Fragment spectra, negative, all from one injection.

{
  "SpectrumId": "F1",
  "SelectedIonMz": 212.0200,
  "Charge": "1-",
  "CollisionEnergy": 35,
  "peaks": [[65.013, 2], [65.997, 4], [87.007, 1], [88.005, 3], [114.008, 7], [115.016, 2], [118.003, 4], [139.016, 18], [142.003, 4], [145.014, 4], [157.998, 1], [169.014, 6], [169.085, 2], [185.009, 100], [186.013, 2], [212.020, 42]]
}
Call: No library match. Tentative formulas, best first: C8H6NO6- (score 0.97, explains 56%). Top candidate: [M-H]- of C8H7NO6. Under C8H6NO6-: peaks explained: 185.009 C7H5O6-, 169.014 C7H5O5-. Precursor loses HCN to 185.009. Observed at 126 s.

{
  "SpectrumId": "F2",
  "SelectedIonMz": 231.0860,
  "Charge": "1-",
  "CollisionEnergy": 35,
  "peaks": [[57.033, 6, "C3H5O-"], [59.012, 13, "C2H3O2-"], [71.012, 13, "C3H3O2-"], [73.028, 15, "C3H5O2-"], [87.007, 35, "C3H3O3-"], [89.023, 5, "C3H5O3-"], [97.064, 12, "C6H9O-"], [99.044, 8, "C5H7O2-"], [125.059, 10, "C7H9O2-"], [125.096, 8, "C8H13O-"], [127.038, 6, "C6H7O3-"], [129.054, 9, "C6H9O3-"], [139.075, 6, "C8H11O2- loss of C2H4O4"], [143.070, 46], [169.086, 17, "C9H13O3- loss of CH2O3"], [187.096, 25, "C9H15O4- loss of CO2"], [213.075, 25, "C10H13O5- loss of H2O"], [231.086, 100, "C10H15O6- precursor"]]
}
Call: Ion formula C10H15O6-; adduct and structure open. Observed at 123 s.

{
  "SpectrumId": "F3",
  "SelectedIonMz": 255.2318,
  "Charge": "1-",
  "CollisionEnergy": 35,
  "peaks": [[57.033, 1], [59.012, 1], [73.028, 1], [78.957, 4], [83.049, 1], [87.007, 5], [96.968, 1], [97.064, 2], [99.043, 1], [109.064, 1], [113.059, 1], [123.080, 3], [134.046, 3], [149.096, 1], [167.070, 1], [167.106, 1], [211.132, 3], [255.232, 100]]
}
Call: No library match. No confident formula. By mass alone: 73.028 C3H5O2-, 59.012 C2H3O2-, 57.033 C3H5O-. Observed at 124 s.

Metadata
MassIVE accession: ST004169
